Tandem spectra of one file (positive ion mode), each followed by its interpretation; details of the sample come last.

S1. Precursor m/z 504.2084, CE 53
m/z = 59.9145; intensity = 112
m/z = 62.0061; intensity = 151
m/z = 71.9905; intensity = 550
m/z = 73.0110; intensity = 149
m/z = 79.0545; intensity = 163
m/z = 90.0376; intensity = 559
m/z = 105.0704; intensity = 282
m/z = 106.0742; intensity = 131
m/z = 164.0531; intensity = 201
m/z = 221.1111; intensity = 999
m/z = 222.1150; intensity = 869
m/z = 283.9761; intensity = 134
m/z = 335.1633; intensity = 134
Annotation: Not annotated. Eluted at 232 s.

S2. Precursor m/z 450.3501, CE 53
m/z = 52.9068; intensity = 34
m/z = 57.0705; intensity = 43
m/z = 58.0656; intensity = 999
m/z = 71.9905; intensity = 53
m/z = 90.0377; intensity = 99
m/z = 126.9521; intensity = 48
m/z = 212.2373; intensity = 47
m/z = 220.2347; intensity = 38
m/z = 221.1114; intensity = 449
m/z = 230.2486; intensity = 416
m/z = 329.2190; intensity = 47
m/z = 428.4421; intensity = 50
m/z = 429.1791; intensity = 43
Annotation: Formula candidates: C26H48N3OS+ 0.33. Eluted at 233 s.

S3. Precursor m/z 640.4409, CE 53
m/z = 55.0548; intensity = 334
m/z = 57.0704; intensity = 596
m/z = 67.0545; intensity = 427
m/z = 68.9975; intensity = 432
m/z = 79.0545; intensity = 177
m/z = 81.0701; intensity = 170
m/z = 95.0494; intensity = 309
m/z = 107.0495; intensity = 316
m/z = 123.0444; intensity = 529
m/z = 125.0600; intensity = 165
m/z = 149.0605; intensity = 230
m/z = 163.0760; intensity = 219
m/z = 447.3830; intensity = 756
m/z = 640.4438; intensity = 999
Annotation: Likely formula C35H58O9 ([M+NH4]+, ion C35H62NO9+). Eluted at 207 s.
Structure candidates for C35H58O9 [M+NH4]+, most likely first: CCCCCCCCCCCCCCCCCCCCCC(=O)Cc1cc(O)cc(OC2OC(C(=O)O)C(O)C(O)C2O)c1 (in silico) (22%); none of these (78%)
Peaks: 640.4438 precursor; 163.0760 C10H11O2+; 149.0605 C9H9O2+; 125.0600 C7H9O2+; 123.0444 C7H7O2+; 107.0495 C7H7O+; 95.0494 C6H7O+; 81.0701 C6H9+; 79.0545 C6H7+; 68.9975 C3HO2+; 67.0545 C5H7+; 57.0704 C4H9+; 55.0548 C4H7+

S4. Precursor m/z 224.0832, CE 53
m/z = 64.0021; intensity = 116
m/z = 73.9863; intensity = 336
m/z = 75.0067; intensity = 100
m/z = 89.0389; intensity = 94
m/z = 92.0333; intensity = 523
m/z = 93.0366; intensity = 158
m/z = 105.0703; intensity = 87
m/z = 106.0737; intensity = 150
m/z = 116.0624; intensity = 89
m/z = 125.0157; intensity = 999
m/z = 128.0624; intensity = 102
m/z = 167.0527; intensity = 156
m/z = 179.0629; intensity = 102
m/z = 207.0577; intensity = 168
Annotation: Tentative composition C12H15ClNO+. The spectrum may be mixed. Eluted at 232 s.

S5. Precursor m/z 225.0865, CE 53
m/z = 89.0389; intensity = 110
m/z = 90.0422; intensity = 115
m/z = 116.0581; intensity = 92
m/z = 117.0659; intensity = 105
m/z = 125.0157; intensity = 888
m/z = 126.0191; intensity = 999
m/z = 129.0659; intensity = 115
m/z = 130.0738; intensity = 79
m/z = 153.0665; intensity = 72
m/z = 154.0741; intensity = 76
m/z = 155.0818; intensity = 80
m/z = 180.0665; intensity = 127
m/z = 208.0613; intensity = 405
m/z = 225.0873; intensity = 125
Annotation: The ion is C12H15ClNO+. The selected precursor is its M+1 isotope peak. Eluted at 226 s.

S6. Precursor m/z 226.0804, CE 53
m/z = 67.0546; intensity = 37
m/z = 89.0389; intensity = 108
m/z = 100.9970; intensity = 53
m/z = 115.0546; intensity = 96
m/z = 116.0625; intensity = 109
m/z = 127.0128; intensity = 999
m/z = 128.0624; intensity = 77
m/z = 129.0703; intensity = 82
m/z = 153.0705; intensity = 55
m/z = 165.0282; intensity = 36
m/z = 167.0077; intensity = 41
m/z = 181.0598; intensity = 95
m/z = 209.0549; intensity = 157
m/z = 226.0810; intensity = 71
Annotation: The ion is C12H15ClNO+. The selected precursor is its M+2 isotope peak. Eluted at 226 s.

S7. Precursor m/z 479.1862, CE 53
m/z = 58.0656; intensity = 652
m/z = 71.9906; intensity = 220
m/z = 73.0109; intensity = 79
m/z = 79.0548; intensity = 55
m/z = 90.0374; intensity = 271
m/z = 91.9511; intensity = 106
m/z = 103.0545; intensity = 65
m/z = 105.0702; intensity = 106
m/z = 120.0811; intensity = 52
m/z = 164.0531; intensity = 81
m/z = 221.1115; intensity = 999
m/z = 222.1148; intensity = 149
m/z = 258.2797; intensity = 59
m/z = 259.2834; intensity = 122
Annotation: No confident match or formula. Eluted at 233 s.

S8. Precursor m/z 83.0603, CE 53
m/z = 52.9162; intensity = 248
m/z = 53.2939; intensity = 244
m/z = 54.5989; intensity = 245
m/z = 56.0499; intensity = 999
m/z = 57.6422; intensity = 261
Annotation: Likely formula C4H6N2 ([M+H]+, ion C4H7N2+). A better scan would help confirm this. Eluted at 229 s.
Structure candidates for C4H6N2 [M+H]+, most likely first: Fomepizole, Cc1cn[nH]c1 (34%); 4-methylimidazole, Cc1cnc[nH]1 (6%); none of these (60%)
Peaks: 56.0499 C3H6N+ (HCN lost)

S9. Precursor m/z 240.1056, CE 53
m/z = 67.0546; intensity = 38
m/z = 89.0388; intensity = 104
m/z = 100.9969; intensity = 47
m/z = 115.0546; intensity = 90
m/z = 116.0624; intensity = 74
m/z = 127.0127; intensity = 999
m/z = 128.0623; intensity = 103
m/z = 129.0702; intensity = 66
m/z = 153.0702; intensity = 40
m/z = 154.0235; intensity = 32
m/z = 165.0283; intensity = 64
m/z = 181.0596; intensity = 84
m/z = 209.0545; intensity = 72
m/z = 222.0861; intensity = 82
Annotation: Tentative composition C11H15N2O4+. The selected precursor is its M+1 isotope peak. The spectrum may be mixed. Eluted at 210 s.

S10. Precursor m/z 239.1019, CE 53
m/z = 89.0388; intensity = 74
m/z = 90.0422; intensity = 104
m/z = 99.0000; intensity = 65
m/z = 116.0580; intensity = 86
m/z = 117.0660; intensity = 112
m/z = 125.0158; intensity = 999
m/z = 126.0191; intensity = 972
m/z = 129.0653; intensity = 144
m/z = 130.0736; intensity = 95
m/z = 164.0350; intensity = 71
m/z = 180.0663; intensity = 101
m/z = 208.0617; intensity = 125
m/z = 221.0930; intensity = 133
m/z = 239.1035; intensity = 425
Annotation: The ion is C13H17ClNO+. The selected precursor is its M+1 isotope peak. Eluted at 235 s.

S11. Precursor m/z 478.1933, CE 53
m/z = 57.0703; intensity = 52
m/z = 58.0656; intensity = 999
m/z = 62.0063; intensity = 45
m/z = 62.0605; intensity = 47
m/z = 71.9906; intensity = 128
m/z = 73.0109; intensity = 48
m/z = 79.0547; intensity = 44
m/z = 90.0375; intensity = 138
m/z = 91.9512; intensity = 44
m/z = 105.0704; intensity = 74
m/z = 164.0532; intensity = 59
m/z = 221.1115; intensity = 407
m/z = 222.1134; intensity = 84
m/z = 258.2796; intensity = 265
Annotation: Unknown. The spectrum may be mixed. Eluted at 233 s.

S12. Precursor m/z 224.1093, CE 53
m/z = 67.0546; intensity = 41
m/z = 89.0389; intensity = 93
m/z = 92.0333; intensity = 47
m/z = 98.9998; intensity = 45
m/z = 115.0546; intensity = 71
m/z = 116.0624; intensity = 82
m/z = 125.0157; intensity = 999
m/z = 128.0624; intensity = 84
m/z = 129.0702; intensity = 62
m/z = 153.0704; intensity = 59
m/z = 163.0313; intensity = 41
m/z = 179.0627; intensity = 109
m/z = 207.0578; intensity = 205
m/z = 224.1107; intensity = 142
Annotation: No annotation. The spectrum may be mixed. Eluted at 226 s.

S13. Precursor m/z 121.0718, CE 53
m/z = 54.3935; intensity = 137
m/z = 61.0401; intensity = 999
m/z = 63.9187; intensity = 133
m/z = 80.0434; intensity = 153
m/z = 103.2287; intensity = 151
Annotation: The ion is C2H9N4O2+. Eluted at 207 s.

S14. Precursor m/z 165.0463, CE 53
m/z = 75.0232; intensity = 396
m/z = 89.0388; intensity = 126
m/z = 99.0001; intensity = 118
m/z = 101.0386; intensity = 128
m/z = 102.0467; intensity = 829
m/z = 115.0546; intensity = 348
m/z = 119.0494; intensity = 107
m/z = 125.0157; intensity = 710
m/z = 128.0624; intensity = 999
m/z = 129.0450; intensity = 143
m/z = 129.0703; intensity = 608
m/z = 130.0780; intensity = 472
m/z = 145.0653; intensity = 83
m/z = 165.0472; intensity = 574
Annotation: The ion is C10H10Cl+. The spectrum may be mixed. Eluted at 213 s.
Structure candidates for C10H11ClO [M+H-H2O]+, most likely first: 1-(4-chlorophenyl)cyclobutan-1-ol, OC1(c2ccc(Cl)cc2)CCC1 (15%); 1-(2-chlorophenyl)cyclobutan-1-ol, OC1(c2ccccc2Cl)CCC1 (5%); none of these (80%)
Peaks: 165.0472 precursor; 130.0780 C10H10+•; 129.0703 C10H9+ (HCl lost); 125.0157 C7H6Cl+ (C3H4 lost); 115.0546 C9H7+ (CH3Cl lost); 102.0467 C8H6+•; 101.0386 C8H5+ (C2H5Cl lost); 99.0001 C5H4Cl+ (C5H6 lost); 89.0388 C7H5+ (C3H5Cl lost)

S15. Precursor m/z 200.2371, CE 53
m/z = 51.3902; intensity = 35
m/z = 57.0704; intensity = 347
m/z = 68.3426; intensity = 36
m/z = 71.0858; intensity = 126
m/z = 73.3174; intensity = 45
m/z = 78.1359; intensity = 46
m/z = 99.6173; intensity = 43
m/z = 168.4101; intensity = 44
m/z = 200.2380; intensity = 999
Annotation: The ion is C13H30N+. Eluted at 236 s.
Peaks: 200.2380 precursor; 71.0858 C5H11+; 57.0704 C4H9+

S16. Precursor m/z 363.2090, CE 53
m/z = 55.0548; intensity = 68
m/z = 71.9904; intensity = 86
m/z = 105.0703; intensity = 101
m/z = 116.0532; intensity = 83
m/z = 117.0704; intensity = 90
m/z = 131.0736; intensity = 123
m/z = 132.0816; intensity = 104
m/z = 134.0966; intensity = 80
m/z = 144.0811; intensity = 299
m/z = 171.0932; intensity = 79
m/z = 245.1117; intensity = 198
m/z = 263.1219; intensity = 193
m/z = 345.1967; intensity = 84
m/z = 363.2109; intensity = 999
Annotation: Formula candidates: C20H31N2O2S+ 0.76. If right, neutral C20H30N2O2S, [M+H]+. If C20H31N2O2S+: fragments: 263.1219 C14H19N2OS+, 245.1117 C14H17N2S+, 171.0932 C11H11N2+, 144.0811 C10H10N+, 134.0966 C9H12N+, 132.0816 C9H10N+, 117.0704 C9H9+, 116.0532 C5H10NS+, 105.0703 C8H9+, 71.9904 C2H2NS+, 55.0548 C4H7+. Eluted at 220 s.

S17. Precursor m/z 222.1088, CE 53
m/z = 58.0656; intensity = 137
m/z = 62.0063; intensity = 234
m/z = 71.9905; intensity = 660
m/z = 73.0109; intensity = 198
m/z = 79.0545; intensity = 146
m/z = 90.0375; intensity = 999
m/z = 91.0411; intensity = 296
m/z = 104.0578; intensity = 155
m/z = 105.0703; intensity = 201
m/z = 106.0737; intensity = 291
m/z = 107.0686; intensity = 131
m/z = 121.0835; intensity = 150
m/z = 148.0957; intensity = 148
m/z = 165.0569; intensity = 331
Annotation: No confident match or formula. The spectrum may be mixed. Eluted at 226 s.

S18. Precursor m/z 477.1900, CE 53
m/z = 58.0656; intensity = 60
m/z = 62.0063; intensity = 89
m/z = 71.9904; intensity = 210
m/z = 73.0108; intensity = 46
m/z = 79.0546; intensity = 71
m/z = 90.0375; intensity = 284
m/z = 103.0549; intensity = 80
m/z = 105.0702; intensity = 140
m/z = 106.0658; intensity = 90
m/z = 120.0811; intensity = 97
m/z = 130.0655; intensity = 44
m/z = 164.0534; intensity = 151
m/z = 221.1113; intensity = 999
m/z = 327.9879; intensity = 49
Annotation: Formula candidates: C20H33N2O9S+ 0.26. Eluted at 229 s.

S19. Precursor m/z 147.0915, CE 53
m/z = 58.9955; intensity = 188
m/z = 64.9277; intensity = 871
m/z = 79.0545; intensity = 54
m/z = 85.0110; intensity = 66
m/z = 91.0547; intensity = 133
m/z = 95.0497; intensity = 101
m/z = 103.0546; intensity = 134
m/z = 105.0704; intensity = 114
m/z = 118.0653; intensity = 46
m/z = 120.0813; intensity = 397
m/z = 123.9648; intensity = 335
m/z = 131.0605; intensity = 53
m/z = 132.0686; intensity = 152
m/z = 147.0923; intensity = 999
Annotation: Tentative composition C9H11N2+. Eluted at 236 s.

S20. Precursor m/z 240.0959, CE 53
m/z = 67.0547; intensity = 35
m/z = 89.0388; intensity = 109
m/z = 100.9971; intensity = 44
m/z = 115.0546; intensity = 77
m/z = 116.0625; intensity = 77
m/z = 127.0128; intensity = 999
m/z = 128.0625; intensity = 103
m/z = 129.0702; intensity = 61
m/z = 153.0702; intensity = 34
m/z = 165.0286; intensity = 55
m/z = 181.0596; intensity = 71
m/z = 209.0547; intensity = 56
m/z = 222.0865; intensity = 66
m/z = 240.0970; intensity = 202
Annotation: The ion is C13H17ClNO+. The selected precursor is its M+2 isotope peak. Eluted at 232 s.

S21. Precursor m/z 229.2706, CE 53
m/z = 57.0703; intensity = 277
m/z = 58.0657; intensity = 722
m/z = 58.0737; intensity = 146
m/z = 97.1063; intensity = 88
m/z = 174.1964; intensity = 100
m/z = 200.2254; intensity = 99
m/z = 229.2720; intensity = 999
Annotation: Not annotated. Eluted at 236 s.

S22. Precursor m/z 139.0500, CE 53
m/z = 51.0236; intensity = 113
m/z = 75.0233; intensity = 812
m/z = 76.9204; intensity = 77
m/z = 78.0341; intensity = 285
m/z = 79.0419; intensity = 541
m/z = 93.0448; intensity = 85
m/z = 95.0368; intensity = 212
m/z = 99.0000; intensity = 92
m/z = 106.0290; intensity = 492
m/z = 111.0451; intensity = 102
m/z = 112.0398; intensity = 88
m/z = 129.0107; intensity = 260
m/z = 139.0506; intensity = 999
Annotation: The ion is C6H7N2O2+. Eluted at 213 s.

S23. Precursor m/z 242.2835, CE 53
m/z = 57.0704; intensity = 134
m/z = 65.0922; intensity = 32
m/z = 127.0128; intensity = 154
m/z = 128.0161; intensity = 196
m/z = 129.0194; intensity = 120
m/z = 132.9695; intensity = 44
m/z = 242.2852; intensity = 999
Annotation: The ion is C16H36N+. A better scan would help confirm this. Eluted at 220 s.

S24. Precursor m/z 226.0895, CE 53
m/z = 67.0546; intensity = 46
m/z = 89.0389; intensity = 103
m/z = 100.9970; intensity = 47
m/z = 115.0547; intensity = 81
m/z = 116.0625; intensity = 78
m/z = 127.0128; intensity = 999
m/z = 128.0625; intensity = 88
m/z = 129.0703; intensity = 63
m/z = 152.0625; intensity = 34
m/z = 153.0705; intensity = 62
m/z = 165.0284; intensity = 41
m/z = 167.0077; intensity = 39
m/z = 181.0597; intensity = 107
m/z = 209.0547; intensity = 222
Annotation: Unassigned. The spectrum may be mixed. Eluted at 217 s.

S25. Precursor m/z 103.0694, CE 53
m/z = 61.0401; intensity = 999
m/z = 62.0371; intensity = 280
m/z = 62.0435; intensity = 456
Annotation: The ion is C3H8N3O+. The selected precursor is its M+1 isotope peak. Eluted at 207 s.

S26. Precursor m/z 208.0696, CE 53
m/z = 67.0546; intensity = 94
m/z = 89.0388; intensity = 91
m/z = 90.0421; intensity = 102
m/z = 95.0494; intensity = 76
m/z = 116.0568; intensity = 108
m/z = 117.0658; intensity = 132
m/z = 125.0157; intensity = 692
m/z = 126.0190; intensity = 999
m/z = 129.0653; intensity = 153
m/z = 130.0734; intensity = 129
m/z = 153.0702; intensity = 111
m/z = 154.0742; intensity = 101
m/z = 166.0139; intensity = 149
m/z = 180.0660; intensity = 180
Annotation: No annotation. The spectrum may be mixed. Eluted at 214 s.

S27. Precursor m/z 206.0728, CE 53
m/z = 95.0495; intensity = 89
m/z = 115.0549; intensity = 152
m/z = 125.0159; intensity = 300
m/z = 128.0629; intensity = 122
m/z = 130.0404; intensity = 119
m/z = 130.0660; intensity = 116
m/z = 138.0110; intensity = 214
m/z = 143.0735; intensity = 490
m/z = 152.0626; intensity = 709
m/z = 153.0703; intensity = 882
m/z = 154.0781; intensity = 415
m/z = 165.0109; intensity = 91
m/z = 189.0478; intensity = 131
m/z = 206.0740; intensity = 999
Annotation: The ion is C12H13ClN+. Class: Benzene and substituted derivatives. This ion alone may not settle the call. Eluted at 210 s.
Peaks: 206.0740 precursor; 189.0478 C12H10Cl+ (NH3 lost); 154.0781 C12H10+•; 143.0735 C10H9N+•; 138.0110 C7H5ClN+ (C5H8 lost); 130.0660 C9H8N+ (C3H5Cl lost); 128.0629 C10H8+•; 125.0159 C7H6Cl+ (C5H7N lost); 115.0549 C9H7+ (C3H6ClN lost)

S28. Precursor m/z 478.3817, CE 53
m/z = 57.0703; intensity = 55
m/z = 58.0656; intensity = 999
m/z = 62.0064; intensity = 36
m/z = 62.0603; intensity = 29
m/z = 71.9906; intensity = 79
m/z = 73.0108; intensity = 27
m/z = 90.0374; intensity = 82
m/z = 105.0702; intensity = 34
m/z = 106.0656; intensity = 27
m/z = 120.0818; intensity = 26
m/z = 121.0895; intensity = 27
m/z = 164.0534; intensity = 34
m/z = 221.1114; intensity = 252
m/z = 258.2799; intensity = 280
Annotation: Formula candidates: C28H52N3OS+ 0.42. Eluted at 226 s.

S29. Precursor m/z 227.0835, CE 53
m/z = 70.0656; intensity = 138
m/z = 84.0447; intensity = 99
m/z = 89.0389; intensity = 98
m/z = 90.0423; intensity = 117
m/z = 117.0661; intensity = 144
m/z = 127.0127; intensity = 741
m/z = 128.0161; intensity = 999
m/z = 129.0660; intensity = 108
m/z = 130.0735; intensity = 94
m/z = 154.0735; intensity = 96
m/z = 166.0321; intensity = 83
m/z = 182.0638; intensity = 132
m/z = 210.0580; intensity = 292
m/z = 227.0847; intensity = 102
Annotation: Precursor loses NH3 to 210.0580, CH3NO to 182.0638. Eluted at 210 s.

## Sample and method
Species: Rattus norvegicus
Acquired on: Thermo Q Exactive Orbitrap
Sample metadata: health: chronic social isolation (depression model); material: serum; treatment: vehicle (saline); time: 3 weeks treatment; group: Chronic social isolation; chromatography: HILIC; SeQuant ZIC-HILIC (150 x 2.1mm,5um)
Project: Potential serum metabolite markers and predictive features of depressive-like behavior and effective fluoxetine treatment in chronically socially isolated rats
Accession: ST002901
